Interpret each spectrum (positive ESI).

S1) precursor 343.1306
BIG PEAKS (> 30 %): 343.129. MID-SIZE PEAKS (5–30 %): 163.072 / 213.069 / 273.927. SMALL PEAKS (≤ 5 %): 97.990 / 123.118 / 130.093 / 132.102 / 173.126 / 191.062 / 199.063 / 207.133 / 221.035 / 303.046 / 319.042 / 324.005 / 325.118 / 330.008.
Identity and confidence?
Best ion formula, uncertain: C18H19N2O5+. This scan alone may not settle the call. Elutes at 135 s.

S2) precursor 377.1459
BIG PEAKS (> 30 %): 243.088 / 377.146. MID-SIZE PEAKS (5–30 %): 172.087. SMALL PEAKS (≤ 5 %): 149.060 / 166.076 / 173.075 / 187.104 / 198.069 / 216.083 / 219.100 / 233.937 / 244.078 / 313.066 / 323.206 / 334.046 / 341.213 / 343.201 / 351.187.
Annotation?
Tentatively Riboflavin, Cc1cc2nc3c(=O)[nH]c(=O)nc-3n(CC(O)C(O)C(O)CO)c2cc1C (C17H20N4O6, [M+H]+). Elutes at 137 s.
Assigned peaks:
m/z 149.060 C9H9O2+
m/z 172.087 C10H10N3+
m/z 377.146 C17H21N4O6+ precursor
Possible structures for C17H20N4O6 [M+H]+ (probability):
Riboflavin, Cc1cc2nc3c(=O)[nH]c(=O)nc-3n(CC(O)C(O)C(O)CO)c2cc1C, p=0.58
Cc1ccc2c(nc3c(=O)[nH]c(=O)nc-3n2CC(O)C(O)C(O)CO)c1C, p=0.13
Cc1ccc2nc3c(=O)[nH]c(=O)nc-3n(CC(O)C(O)C(O)CO)c2c1C, p=0.04
not listed, p=0.25

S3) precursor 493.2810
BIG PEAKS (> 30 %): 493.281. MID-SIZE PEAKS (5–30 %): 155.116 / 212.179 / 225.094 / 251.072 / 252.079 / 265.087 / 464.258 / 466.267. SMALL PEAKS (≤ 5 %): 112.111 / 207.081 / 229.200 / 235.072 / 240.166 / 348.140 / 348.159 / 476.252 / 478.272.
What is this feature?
[M+H]+ of C28H36N4O4; a weak lead is O=C1C2c3cc(ccc3OC2c2ccc(O)cc2)C2CC(O)=NCCCN1CCCCNCCCN2 or something close to it. This scan alone may not settle the call. Elutes at 146 s.
Assigned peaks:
m/z 112.111 C7H14N+
m/z 207.081 C15H11O+
m/z 235.072 C11H11N2O4+
m/z 251.072 C16H11O3+
m/z 252.079 C19H10N+
m/z 265.087 C17H13O3+
m/z 348.159 C22H22NO3+
m/z 464.258 C27H34N3O4+ (loss of CH3N)
m/z 466.267 C27H36N3O4+ (loss of HCN)
m/z 476.252 C28H34N3O4+ (loss of NH3)
Possible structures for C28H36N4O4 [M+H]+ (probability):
O=C1C2c3cc(ccc3OC2c2ccc(O)cc2)C2CC(O)=NCCCN1CCCCNCCCN2, p=0.38
O=C1CC2NCCCNCCCCN(CCCN1)C(=O)C1c3c(cccc32)OC1c1ccc(O)cc1, p=0.11
O=C1CC2NCCCNCCCCN(CCCN1)C(=O)C=Cc1ccc(O)c(c1)Oc1ccc2cc1, p=0.05
not listed, p=0.46

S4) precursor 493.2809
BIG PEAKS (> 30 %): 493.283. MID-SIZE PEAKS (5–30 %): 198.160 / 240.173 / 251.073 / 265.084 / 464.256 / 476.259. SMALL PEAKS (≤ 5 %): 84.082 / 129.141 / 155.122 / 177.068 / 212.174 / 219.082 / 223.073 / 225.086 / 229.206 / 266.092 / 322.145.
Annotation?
[M+H]+ of C28H36N4O4; a weak lead is O=C1C2c3cc(ccc3OC2c2ccc(O)cc2)C2CC(O)=NCCCN1CCCCNCCCN2 or something close to it. This scan alone may not settle the call. Elutes at 148 s.
Assigned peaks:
m/z 84.082 C5H10N+
m/z 198.160 C10H20N3O+
m/z 219.082 C16H11O+
m/z 225.086 C10H13N2O4+
m/z 266.092 C15H12N3O2+
m/z 322.145 C20H20NO3+
m/z 464.256 C27H34N3O4+ (loss of CH3N)
m/z 493.283 C28H37N4O4+ precursor
Possible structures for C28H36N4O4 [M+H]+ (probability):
O=C1C2c3cc(ccc3OC2c2ccc(O)cc2)C2CC(O)=NCCCN1CCCCNCCCN2, p=0.38
O=C1CC2NCCCNCCCCN(CCCN1)C(=O)C1c3c(cccc32)OC1c1ccc(O)cc1, p=0.11
O=C1CC2NCCCNCCCCN(CCCN1)C(=O)C=Cc1ccc(O)c(c1)Oc1ccc2cc1, p=0.05
not listed, p=0.46

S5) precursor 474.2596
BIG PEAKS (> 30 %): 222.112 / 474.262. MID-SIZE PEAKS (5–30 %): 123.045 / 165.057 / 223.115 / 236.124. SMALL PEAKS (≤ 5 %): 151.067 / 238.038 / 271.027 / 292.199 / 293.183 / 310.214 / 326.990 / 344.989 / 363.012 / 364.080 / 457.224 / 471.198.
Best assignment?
Likely Di-dihydrocaffeoyl spermidine, O=C(CCc1ccc(O)c(O)c1)NCCCCNCCCNC(=O)CCc1ccc(O)c(O)c1 (C25H35N3O6, [M+H]+). Likely class: Phenols. Elutes at 134 s.
Assigned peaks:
m/z 123.045 C7H7O2+
m/z 222.112 C12H16NO3+
m/z 236.124 C8H18N3O5+
m/z 474.262 C25H36N3O6+ precursor
Possible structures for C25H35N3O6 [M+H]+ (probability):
Di-dihydrocaffeoyl spermidine, O=C(CCc1ccc(O)c(O)c1)NCCCCNCCCNC(=O)CCc1ccc(O)c(O)c1, p=0.77
NCCCCN(CCCNC(=O)CCc1ccc(O)c(O)c1)C(=O)CCc1ccc(O)c(O)c1, p=0.06
NCCCNCCCCN(C(=O)CCc1ccc(O)c(O)c1)C(=O)CCc1ccc(O)c(O)c1, p=0.03
NCCCN(CCCCNC(=O)CCc1ccc(O)c(O)c1)C(=O)CCc1ccc(O)c(O)c1, p=0.03
not listed, p=0.11

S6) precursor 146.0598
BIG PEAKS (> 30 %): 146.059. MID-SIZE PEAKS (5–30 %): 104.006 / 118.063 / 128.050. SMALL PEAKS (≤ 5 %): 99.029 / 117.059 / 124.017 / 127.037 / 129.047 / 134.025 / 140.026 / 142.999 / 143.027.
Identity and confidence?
Composition C9H8NO+; not identified further. Possibly formed in the source. Elutes at 129 s.

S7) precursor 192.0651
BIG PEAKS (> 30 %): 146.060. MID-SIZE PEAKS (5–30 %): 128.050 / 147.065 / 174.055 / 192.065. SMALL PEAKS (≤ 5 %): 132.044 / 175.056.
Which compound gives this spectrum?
Likely (2-oxo-2,3-dihydro-1H-indol-3-yl)acetic acid, O=C(O)CC1C(O)=Nc2ccccc21 (C10H9NO3, [M+H]+). Elutes at 130 s.
Assigned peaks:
m/z 128.050 C9H6N+ (loss of CH2O2 + H2O)
m/z 146.060 C9H8NO+ (loss of CH2O2)
m/z 174.055 C10H8NO2+ (loss of H2O)
m/z 192.065 C10H10NO3+ precursor
Possible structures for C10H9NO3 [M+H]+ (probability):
(2-oxo-2,3-dihydro-1H-indol-3-yl)acetic acid, O=C(O)CC1C(O)=Nc2ccccc21, p=0.78
4-hydroxy-1,2-dihydroquinoline-2-carboxylic acid, O=C(O)C1C=C(O)c2ccccc2N1, p=0.03
not listed, p=0.19

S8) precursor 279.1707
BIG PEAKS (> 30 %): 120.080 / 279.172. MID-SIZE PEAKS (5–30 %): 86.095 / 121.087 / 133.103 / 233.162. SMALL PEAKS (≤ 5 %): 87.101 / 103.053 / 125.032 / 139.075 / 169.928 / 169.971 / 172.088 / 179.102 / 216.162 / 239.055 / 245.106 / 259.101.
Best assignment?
C15H23N2O3+; most likely C15H22N2O3 as [M+H]+. No structure assigned. This scan alone may not settle the call. Elutes at 150 s.
Assigned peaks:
m/z 86.095 C5H12N+
m/z 120.080 C8H10N+
m/z 133.103 C10H13+
m/z 279.172 C15H23N2O3+ precursor

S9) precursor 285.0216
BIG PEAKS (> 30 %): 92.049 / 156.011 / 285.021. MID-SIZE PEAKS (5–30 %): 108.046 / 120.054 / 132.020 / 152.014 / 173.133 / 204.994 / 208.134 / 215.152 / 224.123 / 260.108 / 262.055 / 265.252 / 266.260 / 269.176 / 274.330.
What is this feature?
Tentatively Sulfachloropyridazine, Nc1ccc(S(=O)(=O)Nc2ccc(Cl)nn2)cc1 (C10H9ClN4O2S, [M+H]+). Elutes at 151 s.
Assigned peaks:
m/z 92.049 C6H6N+
m/z 156.011 C6H6NO2S+
m/z 204.994 C5H6ClN4OS+ (loss of C5H4O)
m/z 285.021 C10H10ClN4O2S+ precursor
Possible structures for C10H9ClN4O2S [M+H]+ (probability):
Sulfachloropyridazine, Nc1ccc(S(=O)(=O)Nc2ccc(Cl)nn2)cc1, p=0.58
Sulfaclozine, Nc1ccc(S(=O)(=O)Nc2cncc(Cl)n2)cc1, p=0.28
sulfachlorpyrazine, Nc1ccc(S(=O)(=O)Nc2cnc(Cl)cn2)cc1, p=0.04
not listed, p=0.10

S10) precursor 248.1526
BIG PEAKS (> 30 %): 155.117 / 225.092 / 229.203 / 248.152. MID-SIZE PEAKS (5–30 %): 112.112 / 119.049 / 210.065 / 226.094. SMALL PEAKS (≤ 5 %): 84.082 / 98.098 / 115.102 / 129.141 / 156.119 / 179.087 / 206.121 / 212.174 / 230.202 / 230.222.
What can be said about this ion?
Small ions: 112.112 C7H14N+, 98.098 C6H12N+, 84.082 C5H10N+. Elutes at 140 s.

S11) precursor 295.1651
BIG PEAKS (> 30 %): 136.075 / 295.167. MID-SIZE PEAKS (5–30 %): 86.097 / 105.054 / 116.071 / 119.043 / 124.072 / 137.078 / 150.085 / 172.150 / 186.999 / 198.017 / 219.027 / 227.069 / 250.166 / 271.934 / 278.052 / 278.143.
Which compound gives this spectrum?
[M+H]+ of C15H22N2O4; a weak lead is H-Tyr-Leu-OH, CC(C)CC(NC(=O)C(N)Cc1ccc(O)cc1)C(=O)O or something close to it. Elutes at 112 s.
Assigned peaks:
m/z 86.097 C5H12N+
m/z 105.054 C4H9O3+
m/z 116.071 C5H10NO2+
m/z 136.075 C8H10NO+
m/z 295.167 C15H23N2O4+ precursor
Possible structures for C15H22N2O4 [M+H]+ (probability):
H-Tyr-Ile-OH, CCC(C)C(NC(=O)C(N)Cc1ccc(O)cc1)C(=O)O, p=0.05
H-Tyr-Leu-OH, CC(C)CC(NC(=O)C(N)Cc1ccc(O)cc1)C(=O)O, p=0.04
CCCCC(NC(=O)C(N)Cc1ccc(O)cc1)C(=O)O, p=0.04
not listed, p=0.87

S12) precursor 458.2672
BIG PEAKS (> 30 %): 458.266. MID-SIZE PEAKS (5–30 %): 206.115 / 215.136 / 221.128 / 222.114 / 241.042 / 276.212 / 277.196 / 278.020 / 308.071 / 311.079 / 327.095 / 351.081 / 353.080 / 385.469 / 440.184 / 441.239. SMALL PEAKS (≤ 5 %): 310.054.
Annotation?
Best ion formula, uncertain: C25H36N3O5+. This scan alone may not settle the call. Elutes at 145 s.

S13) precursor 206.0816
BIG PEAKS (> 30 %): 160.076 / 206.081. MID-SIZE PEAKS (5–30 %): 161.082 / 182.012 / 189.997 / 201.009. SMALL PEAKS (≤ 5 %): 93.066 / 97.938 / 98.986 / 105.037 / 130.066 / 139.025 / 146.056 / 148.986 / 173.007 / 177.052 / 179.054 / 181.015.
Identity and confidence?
C11H12NO3+; most likely C11H11NO3 as [M+H]+. No structure assigned. Elutes at 132 s.
Assigned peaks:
m/z 130.066 C9H8N+ (loss of C2H4O3)
m/z 160.076 C10H10NO+ (loss of CH2O2)
m/z 206.081 C11H12NO3+ precursor

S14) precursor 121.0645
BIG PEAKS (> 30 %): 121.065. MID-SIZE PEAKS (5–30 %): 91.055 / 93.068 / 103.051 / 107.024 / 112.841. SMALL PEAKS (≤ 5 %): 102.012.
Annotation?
Composition C8H9O+; not identified further. Elutes at 144 s.

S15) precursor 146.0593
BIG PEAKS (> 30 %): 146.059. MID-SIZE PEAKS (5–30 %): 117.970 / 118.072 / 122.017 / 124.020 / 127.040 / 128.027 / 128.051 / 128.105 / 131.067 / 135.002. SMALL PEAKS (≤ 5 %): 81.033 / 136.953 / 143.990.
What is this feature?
Best ion formula, uncertain: C9H8NO+. This scan alone may not settle the call. Elutes at 131 s.

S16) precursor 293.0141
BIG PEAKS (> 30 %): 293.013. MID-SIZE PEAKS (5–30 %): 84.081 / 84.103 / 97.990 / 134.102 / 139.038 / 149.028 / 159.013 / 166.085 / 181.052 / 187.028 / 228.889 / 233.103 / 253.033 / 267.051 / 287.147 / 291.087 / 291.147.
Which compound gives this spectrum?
Best ion formula, uncertain: C9H10N4NaO2S2+. This scan alone may not settle the call. Elutes at 133 s.

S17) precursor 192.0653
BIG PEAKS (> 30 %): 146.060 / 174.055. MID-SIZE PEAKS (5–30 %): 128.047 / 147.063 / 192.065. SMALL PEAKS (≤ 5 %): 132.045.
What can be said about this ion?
Likely (2-oxo-2,3-dihydro-1H-indol-3-yl)acetic acid, O=C(O)CC1C(O)=Nc2ccccc21 (C10H9NO3, [M+H]+). Likely class: Indoles and derivatives. Elutes at 131 s.
Assigned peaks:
m/z 132.045 C8H6NO+ (loss of C2H4O2)
m/z 146.060 C9H8NO+ (loss of CH2O2)
m/z 174.055 C10H8NO2+ (loss of H2O)
m/z 192.065 C10H10NO3+ precursor
Possible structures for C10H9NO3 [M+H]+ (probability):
(2-oxo-2,3-dihydro-1H-indol-3-yl)acetic acid, O=C(O)CC1C(O)=Nc2ccccc21, p=0.78
4-hydroxy-1,2-dihydroquinoline-2-carboxylic acid, O=C(O)C1C=C(O)c2ccccc2N1, p=0.03
not listed, p=0.19

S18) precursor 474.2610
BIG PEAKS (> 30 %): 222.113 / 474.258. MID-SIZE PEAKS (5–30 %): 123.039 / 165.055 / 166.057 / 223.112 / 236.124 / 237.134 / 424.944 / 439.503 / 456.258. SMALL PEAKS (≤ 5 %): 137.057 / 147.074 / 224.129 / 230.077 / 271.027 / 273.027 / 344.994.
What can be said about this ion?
[M+H]+ of C25H35N3O6; a weak lead is Di-dihydrocaffeoyl spermidine, O=C(CCc1ccc(O)c(O)c1)NCCCCNCCCNC(=O)CCc1ccc(O)c(O)c1 or something close to it. Elutes at 132 s.
Assigned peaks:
m/z 123.039 C2H7N2O4+
m/z 165.055 C9H9O3+
m/z 222.113 C12H16NO3+
m/z 223.112 C16H15O+
m/z 224.129 C12H18NO3+
m/z 230.077 C8H12N3O5+
m/z 236.124 C8H18N3O5+
m/z 237.134 C10H21O6+
Possible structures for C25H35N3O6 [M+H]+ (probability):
Di-dihydrocaffeoyl spermidine, O=C(CCc1ccc(O)c(O)c1)NCCCCNCCCNC(=O)CCc1ccc(O)c(O)c1, p=0.32
NCCCN(CCCCNC(=O)CCc1ccc(O)c(O)c1)C(=O)CCc1ccc(O)c(O)c1, p=0.04
NCCCCN(CCCNC(=O)CCc1ccc(O)c(O)c1)C(=O)CCc1ccc(O)c(O)c1, p=0.03
not listed, p=0.61

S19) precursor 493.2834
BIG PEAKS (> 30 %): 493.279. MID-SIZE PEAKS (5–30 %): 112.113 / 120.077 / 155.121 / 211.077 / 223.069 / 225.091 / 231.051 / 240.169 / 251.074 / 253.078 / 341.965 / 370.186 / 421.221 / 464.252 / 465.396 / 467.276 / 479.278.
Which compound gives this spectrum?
[M+H]+ of C28H36N4O4; a weak lead is O=C1C2c3cc(ccc3OC2c2ccc(O)cc2)C2CC(O)=NCCCN1CCCCNCCCN2 or something close to it. This scan alone may not settle the call. Elutes at 146 s.
Assigned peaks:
m/z 112.113 C7H14N+
m/z 120.077 C3H10N3O2+
m/z 211.077 C14H11O2+
m/z 225.091 C15H13O2+
m/z 231.051 C10H7N4O3+
m/z 240.169 C12H22N3O2+
m/z 421.221 C24H29N4O3+ (loss of C4H8O)
m/z 464.252 C27H34N3O4+ (loss of CH3N)
m/z 493.279 C28H37N4O4+ precursor
Possible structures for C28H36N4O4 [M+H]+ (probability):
O=C1C2c3cc(ccc3OC2c2ccc(O)cc2)C2CC(O)=NCCCN1CCCCNCCCN2, p=0.34
O=C1CC2NCCCNCCCCN(CCCN1)C(=O)C1c3c(cccc32)OC1c1ccc(O)cc1, p=0.10
O=C1CC2NCCCNCCCCN(CCCN1)C(=O)C=Cc1ccc(O)c(c1)Oc1ccc2cc1, p=0.05
not listed, p=0.51

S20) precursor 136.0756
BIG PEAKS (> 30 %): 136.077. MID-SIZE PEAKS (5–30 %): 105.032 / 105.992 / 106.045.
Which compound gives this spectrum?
Best ion formula, uncertain: C8H10NO+. Elutes at 103 s.

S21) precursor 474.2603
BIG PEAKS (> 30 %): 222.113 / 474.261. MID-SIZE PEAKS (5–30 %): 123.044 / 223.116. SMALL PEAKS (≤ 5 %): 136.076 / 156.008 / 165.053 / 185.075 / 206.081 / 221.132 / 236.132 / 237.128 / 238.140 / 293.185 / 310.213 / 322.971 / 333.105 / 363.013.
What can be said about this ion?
[M+H]+ of C25H35N3O6; a weak lead is Di-dihydrocaffeoyl spermidine, O=C(CCc1ccc(O)c(O)c1)NCCCCNCCCNC(=O)CCc1ccc(O)c(O)c1 or something close to it. Elutes at 133 s.
Assigned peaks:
m/z 123.044 C7H7O2+
m/z 136.076 C8H10NO+
m/z 206.081 C11H12NO3+
m/z 221.132 C17H17+
m/z 222.113 C12H16NO3+
m/z 237.128 C17H17O+
m/z 238.140 C8H20N3O5+
m/z 293.185 C16H25N2O3+
m/z 310.213 C16H28N3O3+
m/z 474.261 C25H36N3O6+ precursor
Possible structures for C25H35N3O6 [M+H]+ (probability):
Di-dihydrocaffeoyl spermidine, O=C(CCc1ccc(O)c(O)c1)NCCCCNCCCNC(=O)CCc1ccc(O)c(O)c1, p=0.42
NCCCCN(CCCNC(=O)CCc1ccc(O)c(O)c1)C(=O)CCc1ccc(O)c(O)c1, p=0.12
NCCCN(CCCCNC(=O)CCc1ccc(O)c(O)c1)C(=O)CCc1ccc(O)c(O)c1, p=0.05
not listed, p=0.41

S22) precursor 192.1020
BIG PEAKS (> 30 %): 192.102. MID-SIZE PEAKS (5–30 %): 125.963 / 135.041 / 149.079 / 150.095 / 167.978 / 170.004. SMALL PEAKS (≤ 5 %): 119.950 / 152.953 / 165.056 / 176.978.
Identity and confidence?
Best ion formula, uncertain: C11H14NO2+. This scan alone may not settle the call. Elutes at 124 s.

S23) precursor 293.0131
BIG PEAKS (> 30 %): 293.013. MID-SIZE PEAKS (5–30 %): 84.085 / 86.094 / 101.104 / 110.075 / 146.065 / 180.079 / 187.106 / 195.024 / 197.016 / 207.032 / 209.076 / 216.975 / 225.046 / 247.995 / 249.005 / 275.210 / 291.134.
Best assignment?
Best ion formula, uncertain: C9H10N4NaO2S2+. This scan alone may not settle the call. Elutes at 135 s.

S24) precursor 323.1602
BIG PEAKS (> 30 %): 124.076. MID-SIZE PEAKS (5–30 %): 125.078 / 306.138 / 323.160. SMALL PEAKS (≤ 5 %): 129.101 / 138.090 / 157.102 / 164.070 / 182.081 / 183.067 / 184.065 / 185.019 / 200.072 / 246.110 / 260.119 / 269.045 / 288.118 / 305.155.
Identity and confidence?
C16H23N2O5+; most likely C16H22N2O5 as [M+H]+. No structure assigned. This scan alone may not settle the call. Elutes at 141 s.
Assigned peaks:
m/z 124.076 C7H10NO+
m/z 129.101 C6H13N2O+
m/z 323.160 C16H23N2O5+ precursor

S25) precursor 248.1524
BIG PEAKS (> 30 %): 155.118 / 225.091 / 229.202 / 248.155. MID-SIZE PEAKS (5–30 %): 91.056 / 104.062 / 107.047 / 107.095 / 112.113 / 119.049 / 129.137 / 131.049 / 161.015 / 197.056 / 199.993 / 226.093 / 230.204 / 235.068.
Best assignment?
Small ions: 112.113 C7H14N+. Elutes at 138 s.

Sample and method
Sample origin: Homo sapiens
Mass spectrometer: impact
This injection: material: feces; clinical group: healthy; time: day 6; extract: ethanol-water (9:1); method: C18 reverse phase, ESI positive, Maxis Impact HD
Study: Malawi Legume Study
Tags: Stool, metabolomics
